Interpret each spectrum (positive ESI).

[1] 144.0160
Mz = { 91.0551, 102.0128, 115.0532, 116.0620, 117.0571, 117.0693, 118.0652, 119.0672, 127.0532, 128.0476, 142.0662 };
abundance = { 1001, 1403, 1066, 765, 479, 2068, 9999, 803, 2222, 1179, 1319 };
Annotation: No annotation. tR 2.7 min.

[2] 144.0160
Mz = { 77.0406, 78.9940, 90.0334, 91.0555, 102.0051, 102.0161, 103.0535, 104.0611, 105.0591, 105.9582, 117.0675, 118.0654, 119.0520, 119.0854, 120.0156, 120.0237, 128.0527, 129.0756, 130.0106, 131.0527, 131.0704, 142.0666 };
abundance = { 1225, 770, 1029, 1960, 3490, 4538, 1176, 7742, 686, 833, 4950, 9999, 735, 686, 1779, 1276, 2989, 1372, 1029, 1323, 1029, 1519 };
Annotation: Mass differences fit C2H2O to 102.0051. tR 2.7 min.

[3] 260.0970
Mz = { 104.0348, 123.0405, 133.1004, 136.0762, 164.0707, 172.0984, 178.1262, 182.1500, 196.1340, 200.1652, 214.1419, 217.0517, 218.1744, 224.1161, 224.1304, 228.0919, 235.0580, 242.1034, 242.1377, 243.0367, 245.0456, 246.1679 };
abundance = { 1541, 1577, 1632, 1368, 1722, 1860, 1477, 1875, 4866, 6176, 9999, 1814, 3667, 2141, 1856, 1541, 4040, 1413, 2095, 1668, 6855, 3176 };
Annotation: Small ions: 136.0762 C8H10NO+, 104.0348 C3H6NO3+. tR 2.7 min.

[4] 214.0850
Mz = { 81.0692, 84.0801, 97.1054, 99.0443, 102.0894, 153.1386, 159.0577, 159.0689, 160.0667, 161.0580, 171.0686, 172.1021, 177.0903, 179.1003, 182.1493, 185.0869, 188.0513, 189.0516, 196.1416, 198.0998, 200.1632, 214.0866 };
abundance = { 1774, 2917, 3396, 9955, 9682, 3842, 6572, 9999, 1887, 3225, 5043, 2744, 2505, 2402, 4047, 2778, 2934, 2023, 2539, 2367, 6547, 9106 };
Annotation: Small ions: 99.0443 C5H7O2+. tR 2.7 min.

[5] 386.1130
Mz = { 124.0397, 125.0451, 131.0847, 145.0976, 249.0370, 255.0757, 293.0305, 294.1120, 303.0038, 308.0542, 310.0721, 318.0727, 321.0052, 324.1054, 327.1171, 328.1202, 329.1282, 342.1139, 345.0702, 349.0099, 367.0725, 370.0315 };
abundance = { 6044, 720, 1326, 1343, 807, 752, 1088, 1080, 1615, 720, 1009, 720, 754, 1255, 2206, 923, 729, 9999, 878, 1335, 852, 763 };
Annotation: Small ions: 145.0976 C6H13N2O2+, 124.0397 C6H6NO2+. tR 2.7 min.

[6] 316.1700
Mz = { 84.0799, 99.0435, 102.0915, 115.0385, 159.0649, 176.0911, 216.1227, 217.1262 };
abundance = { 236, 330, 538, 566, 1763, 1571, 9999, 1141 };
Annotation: Small ions: 115.0385 C5H7O3+, 102.0915 C5H12NO+. tR 2.7 min.

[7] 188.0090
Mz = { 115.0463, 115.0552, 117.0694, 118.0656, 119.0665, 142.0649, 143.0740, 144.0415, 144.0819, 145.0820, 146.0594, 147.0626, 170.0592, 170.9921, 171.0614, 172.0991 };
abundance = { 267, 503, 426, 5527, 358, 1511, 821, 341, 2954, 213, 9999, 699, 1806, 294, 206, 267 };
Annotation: No confident match or formula. tR 2.7 min.

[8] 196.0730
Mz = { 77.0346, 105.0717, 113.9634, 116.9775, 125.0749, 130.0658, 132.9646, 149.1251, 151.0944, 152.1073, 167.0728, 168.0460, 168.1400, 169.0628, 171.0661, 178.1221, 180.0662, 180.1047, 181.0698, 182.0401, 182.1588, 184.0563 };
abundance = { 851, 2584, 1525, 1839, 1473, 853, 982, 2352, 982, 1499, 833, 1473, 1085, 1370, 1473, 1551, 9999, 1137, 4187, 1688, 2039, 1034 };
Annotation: Mass differences fit HCN to 169.0628. Small ions: 130.0658 C9H8N+. tR 2.7 min.

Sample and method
Organism: Lecanicillium psalliotae
Acquired on: Xevo TQ MS
This injection: medium: brown rice; strain: H35
Dataset: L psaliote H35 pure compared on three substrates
Keywords: Hyperparasite fungi
